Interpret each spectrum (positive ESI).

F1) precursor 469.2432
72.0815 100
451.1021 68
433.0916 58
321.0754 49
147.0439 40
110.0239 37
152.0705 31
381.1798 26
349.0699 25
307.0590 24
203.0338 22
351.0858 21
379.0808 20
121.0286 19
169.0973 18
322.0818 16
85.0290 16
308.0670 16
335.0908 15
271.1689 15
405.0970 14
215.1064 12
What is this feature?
Tentative composition C24H37O9+. The call may need more than this one scan. Much of the strong signal is not assigned to this ion. Collision energy 27.5.

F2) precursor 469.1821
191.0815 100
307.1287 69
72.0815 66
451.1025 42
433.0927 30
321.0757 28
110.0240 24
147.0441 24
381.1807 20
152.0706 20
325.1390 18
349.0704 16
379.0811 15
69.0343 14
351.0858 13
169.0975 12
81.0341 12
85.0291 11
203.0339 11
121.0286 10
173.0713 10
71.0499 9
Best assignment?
Mass differences fit C6H10O5 to 307.1287. Low-mass fragments fit 169.0975 C8H13N2O2+, 152.0706 C8H10NO2+, 110.0240 C5H4NO2+, 85.0291 C4H5O2+, 81.0341 C5H5O+. Collision energy 27.5.

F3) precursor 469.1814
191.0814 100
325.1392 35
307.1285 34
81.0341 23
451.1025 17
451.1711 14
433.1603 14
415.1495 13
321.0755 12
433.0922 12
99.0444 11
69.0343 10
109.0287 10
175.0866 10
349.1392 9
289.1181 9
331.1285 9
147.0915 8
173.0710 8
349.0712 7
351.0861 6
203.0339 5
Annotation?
Tentative composition C21H29N2O10+. Collision energy 27.5.
Peak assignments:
  69.0343 C4H5O+
  81.0341 C5H5O+
  99.0444 C5H7O2+
  109.0287 C6H5O2+
  147.0915 C9H11N2+
  173.0710 C10H9N2O+
  175.0866 C10H11N2O+
  191.0814 C10H11N2O2+
  203.0339 C11H7O4+
  289.1181 C15H17N2O4+
  307.1285 C15H19N2O5+
  321.0755 C19H13O5+
  325.1392 C15H21N2O6+
  331.1285 C17H19N2O5+
  349.1392 C17H21N2O6+
  351.0861 C20H15O6+
  415.1495 C21H23N2O7+
  433.1603 C21H25N2O8+
  451.1711 C21H27N2O9+

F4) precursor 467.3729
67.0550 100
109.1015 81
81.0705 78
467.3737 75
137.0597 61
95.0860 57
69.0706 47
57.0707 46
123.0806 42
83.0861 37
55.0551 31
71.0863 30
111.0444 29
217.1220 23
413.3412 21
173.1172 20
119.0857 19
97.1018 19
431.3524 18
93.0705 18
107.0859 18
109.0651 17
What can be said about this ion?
Tentative composition C28H51O5+. Collision energy 27.5.
Peak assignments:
  55.0551 C4H7+
  57.0707 C4H9+
  67.0550 C5H7+
  69.0706 C5H9+
  71.0863 C5H11+
  81.0705 C6H9+
  83.0861 C6H11+
  93.0705 C7H9+
  95.0860 C7H11+
  97.1018 C7H13+
  107.0859 C8H11+
  109.0651 C7H9O+
  109.1015 C8H13+
  111.0444 C6H7O2+
  119.0857 C9H11+
  123.0806 C8H11O+
  137.0597 C8H9O2+
  173.1172 C9H17O3+
  217.1220 C14H17O2+
  413.3412 C28H45O2+
  431.3524 C28H47O3+
  467.3737 C28H51O5+ (precursor)

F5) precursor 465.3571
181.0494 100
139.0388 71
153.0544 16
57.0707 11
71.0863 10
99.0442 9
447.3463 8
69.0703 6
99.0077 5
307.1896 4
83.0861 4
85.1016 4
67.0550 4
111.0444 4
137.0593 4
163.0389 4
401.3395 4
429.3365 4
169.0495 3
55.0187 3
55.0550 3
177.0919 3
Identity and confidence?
Likely formula C28H48O5 ([M+H]+, ion C28H49O5+). Collision energy 27.5.
Peak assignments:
  57.0707 C4H9+
  69.0703 C5H9+
  71.0863 C5H11+
  83.0861 C6H11+
  85.1016 C6H13+
  99.0077 C4H3O3+
  99.0442 C5H7O2+
  139.0388 C7H7O3+
  153.0544 C8H9O3+
  181.0494 C9H9O4+
  307.1896 C18H27O4+
  447.3463 C28H47O4+

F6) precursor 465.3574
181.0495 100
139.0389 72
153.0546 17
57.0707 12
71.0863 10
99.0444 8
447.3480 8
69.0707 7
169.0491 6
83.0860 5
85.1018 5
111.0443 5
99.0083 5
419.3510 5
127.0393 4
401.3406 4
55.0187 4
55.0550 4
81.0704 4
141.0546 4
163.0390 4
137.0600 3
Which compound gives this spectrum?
Likely formula C28H48O5 ([M+H]+, ion C28H49O5+). Collision energy 27.5.
Peak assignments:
  57.0707 C4H9+
  69.0707 C5H9+
  71.0863 C5H11+
  83.0860 C6H11+
  85.1018 C6H13+
  99.0083 C4H3O3+
  99.0444 C5H7O2+
  111.0443 C6H7O2+
  127.0393 C6H7O3+
  139.0389 C7H7O3+
  153.0546 C8H9O3+
  169.0491 C8H9O4+
  181.0495 C9H9O4+
  401.3406 C27H45O2+
  419.3510 C27H47O3+
  447.3480 C28H47O4+

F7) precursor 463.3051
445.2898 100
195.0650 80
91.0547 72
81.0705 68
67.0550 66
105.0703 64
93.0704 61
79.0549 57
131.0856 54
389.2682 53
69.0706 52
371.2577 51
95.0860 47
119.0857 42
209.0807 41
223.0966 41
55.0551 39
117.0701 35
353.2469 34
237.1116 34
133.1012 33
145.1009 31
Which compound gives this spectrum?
Composition C27H43O6+; not identified further. Collision energy 27.5.
Peak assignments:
  55.0551 C4H7+
  67.0550 C5H7+
  69.0706 C5H9+
  79.0549 C6H7+
  81.0705 C6H9+
  91.0547 C7H7+
  93.0704 C7H9+
  95.0860 C7H11+
  105.0703 C8H9+
  117.0701 C9H9+
  119.0857 C9H11+
  131.0856 C10H11+
  133.1012 C10H13+
  145.1009 C11H13+
  195.0650 C10H11O4+
  209.0807 C11H13O4+
  223.0966 C12H15O4+
  237.1116 C13H17O4+
  353.2469 C24H33O2+
  371.2577 C24H35O3+
  389.2682 C24H37O4+

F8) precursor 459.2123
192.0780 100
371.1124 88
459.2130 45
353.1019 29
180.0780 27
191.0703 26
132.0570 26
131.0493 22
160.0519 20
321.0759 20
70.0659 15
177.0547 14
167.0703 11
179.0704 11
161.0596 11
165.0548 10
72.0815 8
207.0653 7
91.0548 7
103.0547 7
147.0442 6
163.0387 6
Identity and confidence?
Tentative composition C24H31N2O7+. Collision energy 27.5.
Peak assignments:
  70.0659 C4H8N+
  72.0815 C4H10N+
  91.0548 C7H7+
  103.0547 C8H7+
  131.0493 C9H7O+
  132.0570 C9H8O+•
  147.0442 C9H7O2+
  160.0519 C10H8O2+•
  161.0596 C10H9O2+
  163.0387 C9H7O3+
  165.0548 C9H9O3+
  167.0703 C9H11O3+
  177.0547 C10H9O3+
  179.0704 C10H11O3+
  180.0780 C10H12O3+•
  191.0703 C11H11O3+
  192.0780 C11H12O3+•
  207.0653 C11H11O4+
  371.1124 C20H19O7+
  459.2130 C24H31N2O7+ (precursor)

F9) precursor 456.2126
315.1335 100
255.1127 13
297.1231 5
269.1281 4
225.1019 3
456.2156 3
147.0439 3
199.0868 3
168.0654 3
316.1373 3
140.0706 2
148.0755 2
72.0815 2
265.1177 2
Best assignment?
Tentative composition C24H30N3O6+. Collision energy 27.5.
Peak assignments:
  255.1127 C15H15N2O2+
  269.1281 C16H17N2O2+
  297.1231 C17H17N2O3+
  315.1335 C17H19N2O4+
  456.2156 C24H30N3O6+ (precursor)

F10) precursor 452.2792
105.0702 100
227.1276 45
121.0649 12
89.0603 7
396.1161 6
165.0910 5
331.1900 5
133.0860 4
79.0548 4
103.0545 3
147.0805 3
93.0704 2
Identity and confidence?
Tentative formulas, best first: C28H38NO4+ (score 0.83, explains 90%). Assuming C28H38NO4+: main product ions: 331.1900 C20H27O4+, 227.1276 C12H19O4+, 165.0910 C10H13O2+, 121.0649 C8H9O+, 105.0702 C8H9+. Collision energy 27.5.

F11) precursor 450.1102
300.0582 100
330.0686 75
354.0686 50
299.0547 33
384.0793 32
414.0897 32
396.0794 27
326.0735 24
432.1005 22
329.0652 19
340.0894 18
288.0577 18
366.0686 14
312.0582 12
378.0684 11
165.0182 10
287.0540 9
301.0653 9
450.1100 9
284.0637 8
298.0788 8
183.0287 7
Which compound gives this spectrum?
Mass differences fit H2O to 432.1005, 2 H2O to 414.0897, 3 H2O to 396.0794, C6H10O5 to 288.0577. Collision energy 27.5.

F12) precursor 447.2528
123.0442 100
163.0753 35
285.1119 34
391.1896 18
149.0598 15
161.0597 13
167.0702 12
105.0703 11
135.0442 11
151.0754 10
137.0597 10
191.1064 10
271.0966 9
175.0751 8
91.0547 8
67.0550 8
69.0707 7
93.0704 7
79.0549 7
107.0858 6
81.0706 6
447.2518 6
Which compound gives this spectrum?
Tentative composition C29H35O4+. Collision energy 27.5.
Peak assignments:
  67.0550 C5H7+
  69.0707 C5H9+
  79.0549 C6H7+
  81.0706 C6H9+
  91.0547 C7H7+
  93.0704 C7H9+
  105.0703 C8H9+
  107.0858 C8H11+
  123.0442 C7H7O2+
  135.0442 C8H7O2+
  137.0597 C8H9O2+
  149.0598 C9H9O2+
  151.0754 C9H11O2+
  161.0597 C10H9O2+
  163.0753 C10H11O2+
  167.0702 C9H11O3+
  175.0751 C11H11O2+
  191.1064 C12H15O2+
  271.0966 C16H15O4+
  285.1119 C17H17O4+
  391.1896 C25H27O4+
  447.2518 C29H35O4+ (precursor)

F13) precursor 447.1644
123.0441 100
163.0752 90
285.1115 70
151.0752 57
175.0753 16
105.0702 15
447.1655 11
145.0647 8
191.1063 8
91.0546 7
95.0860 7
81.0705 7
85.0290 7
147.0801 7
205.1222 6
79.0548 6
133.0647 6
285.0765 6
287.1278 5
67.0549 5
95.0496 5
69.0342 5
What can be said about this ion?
Tentative composition C23H27O9+. Collision energy 27.5.
Peak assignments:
  67.0549 C5H7+
  69.0342 C4H5O+
  79.0548 C6H7+
  81.0705 C6H9+
  85.0290 C4H5O2+
  91.0546 C7H7+
  95.0496 C6H7O+
  95.0860 C7H11+
  105.0702 C8H9+
  123.0441 C7H7O2+
  133.0647 C9H9O+
  145.0647 C10H9O+
  147.0801 C10H11O+
  151.0752 C9H11O2+
  163.0752 C10H11O2+
  175.0753 C11H11O2+
  191.1063 C12H15O2+
  205.1222 C13H17O2+
  285.0765 C16H13O5+
  285.1115 C17H17O4+
  287.1278 C17H19O4+
  447.1655 C23H27O9+ (precursor)

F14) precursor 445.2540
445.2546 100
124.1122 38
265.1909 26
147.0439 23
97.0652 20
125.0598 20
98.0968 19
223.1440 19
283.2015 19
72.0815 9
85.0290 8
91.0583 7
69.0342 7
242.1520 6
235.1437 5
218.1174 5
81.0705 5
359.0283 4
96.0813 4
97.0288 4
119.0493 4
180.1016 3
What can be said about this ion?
Mass differences fit C6H10O5 to 283.2015, C6H12O6 to 265.1909. Low-mass fragments fit 125.0598 C7H9O2+, 124.1122 C8H14N+, 98.0968 C6H12N+, 97.0652 C6H9O+, 97.0288 C5H5O2+, 96.0813 C6H10N+, 85.0290 C4H5O2+, 81.0705 C6H9+. Collision energy 27.5.

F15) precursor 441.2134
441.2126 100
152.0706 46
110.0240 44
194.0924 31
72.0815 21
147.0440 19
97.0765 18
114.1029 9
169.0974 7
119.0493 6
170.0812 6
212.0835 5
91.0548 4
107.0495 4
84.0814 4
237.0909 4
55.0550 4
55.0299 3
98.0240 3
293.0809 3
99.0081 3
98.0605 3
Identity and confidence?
Likely formula C23H28N4O5 ([M+H]+, ion C23H29N4O5+). Collision energy 27.5.
Peak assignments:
  55.0299 C2H3N2+
  55.0550 C4H7+
  72.0815 C4H10N+
  84.0814 C5H10N+
  91.0548 C7H7+
  97.0765 C5H9N2+
  98.0240 C4H4NO2+
  98.0605 C5H8NO+
  99.0081 C4H3O3+
  107.0495 C7H7O+
  110.0240 C5H4NO2+
  114.1029 C5H12N3+
  119.0493 C8H7O+
  147.0440 C9H7O2+
  152.0706 C8H10NO2+
  169.0974 C8H13N2O2+
  170.0812 C8H12NO3+
  194.0924 C9H12N3O2+
  237.0909 C16H13O2+
  293.0809 C18H13O4+
  441.2126 C23H29N4O5+ (precursor)

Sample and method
Source given for the study: Ormosia hosiei
Instrument: Q Exactive
Dataset: Reference metabolome of Ormosia hosiei, several tissues, redundant spectra removed
